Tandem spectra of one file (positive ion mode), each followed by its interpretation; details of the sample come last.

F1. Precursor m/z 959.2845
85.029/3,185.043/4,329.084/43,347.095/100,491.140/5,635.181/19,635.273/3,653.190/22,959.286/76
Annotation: C36H56NaO28+; most likely C36H56O28 as [M+Na]+. No structure assigned. RT 4.3 min.

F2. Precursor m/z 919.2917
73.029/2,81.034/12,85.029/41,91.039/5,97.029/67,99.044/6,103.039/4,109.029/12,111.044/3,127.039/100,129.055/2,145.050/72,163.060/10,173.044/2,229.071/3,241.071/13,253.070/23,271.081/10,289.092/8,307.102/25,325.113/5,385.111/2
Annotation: Best ion formula, uncertain: C36H55O27+. RT 4.5 min.
Fragment ions: 325.113 C12H21O10+; 289.092 C12H17O8+; 241.071 C11H13O6+; 163.060 C6H11O5+; 145.050 C6H9O4+; 127.039 C6H7O3+; 109.029 C6H5O2+; 103.039 C4H7O3+; 99.044 C5H7O2+; 97.029 C5H5O2+; 91.039 C3H7O3+; 85.029 C4H5O2+; 81.034 C5H5O+

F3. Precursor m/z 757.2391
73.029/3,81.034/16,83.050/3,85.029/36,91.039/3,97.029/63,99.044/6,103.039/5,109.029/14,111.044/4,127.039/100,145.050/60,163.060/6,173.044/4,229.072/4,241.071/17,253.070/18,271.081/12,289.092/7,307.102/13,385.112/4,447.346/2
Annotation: Best ion formula, uncertain: C30H45O22+. RT 4.5 min.
Ranked candidates for C30H46O23 [M+H-H2O]+: OCC1OC(OC2C3COC2C(O)C(OC2C(O)C(CO)OC(OC4C5COC4C(O)C(O)O5)C2O)O3)C(O)C(OC2OC3COC(C3O)C2O)C1O: 0.11; other: 0.89
Fragment ions: 241.071 C11H13O6+; 229.072 C10H13O6+; 173.044 C7H9O5+; 163.060 C6H11O5+; 145.050 C6H9O4+; 127.039 C6H7O3+; 111.044 C6H7O2+; 109.029 C6H5O2+; 103.039 C4H7O3+; 99.044 C5H7O2+; 97.029 C5H5O2+; 85.029 C4H5O2+; 81.034 C5H5O+

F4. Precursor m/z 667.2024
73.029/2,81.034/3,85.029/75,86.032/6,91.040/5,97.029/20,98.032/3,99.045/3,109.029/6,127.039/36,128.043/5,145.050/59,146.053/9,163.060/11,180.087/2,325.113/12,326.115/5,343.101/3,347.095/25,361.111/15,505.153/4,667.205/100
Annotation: C25H40NaO19+; most likely C25H40O19 as [M+Na]+. No structure assigned. This ion alone may not settle the call. RT 4.4 min.
Fragment ions: 667.205 C25H40NaO19+ precursor; 505.153 C19H30NaO14+ (loss of C6H10O5); 361.111 C13H22NaO10+; 343.101 C13H20NaO9+; 163.060 C6H11O5+; 145.050 C6H9O4+; 127.039 C6H7O3+; 109.029 C6H5O2+; 99.045 C5H7O2+; 97.029 C5H5O2+; 91.040 C3H7O3+; 85.029 C4H5O2+; 81.034 C5H5O+

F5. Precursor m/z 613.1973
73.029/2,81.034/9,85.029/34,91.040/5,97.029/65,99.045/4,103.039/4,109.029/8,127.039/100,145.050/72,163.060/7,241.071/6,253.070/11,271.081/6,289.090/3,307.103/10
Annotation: Best ion formula, uncertain: C24H37O18+. RT 4.2 min.
Fragment ions: 307.103 C12H19O9+; 271.081 C12H15O7+; 241.071 C11H13O6+; 163.060 C6H11O5+; 145.050 C6H9O4+; 127.039 C6H7O3+; 109.029 C6H5O2+; 99.045 C5H7O2+; 97.029 C5H5O2+; 91.040 C3H7O3+; 85.029 C4H5O2+; 81.034 C5H5O+

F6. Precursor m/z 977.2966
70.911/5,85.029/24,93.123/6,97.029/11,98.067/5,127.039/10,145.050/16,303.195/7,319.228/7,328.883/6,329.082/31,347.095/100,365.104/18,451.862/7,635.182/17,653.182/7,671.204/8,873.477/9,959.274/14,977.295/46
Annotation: Low-mass fragments fit 127.039 C6H7O3+, 97.029 C5H5O2+, 85.029 C4H5O2+. RT 4.1 min.

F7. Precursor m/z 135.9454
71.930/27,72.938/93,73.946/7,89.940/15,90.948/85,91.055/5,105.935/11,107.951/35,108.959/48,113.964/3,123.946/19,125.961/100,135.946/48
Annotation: Likely inorganic or metal-containing ion. RT 4.1 min.

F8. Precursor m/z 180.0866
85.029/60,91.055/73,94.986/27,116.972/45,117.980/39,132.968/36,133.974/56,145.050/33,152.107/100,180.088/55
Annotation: Best ion formula, uncertain: C6H14NO5+. RT 4.3 min.

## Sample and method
Species named by the depositors: Streptomyces
MS platform: Q Exactive
Title: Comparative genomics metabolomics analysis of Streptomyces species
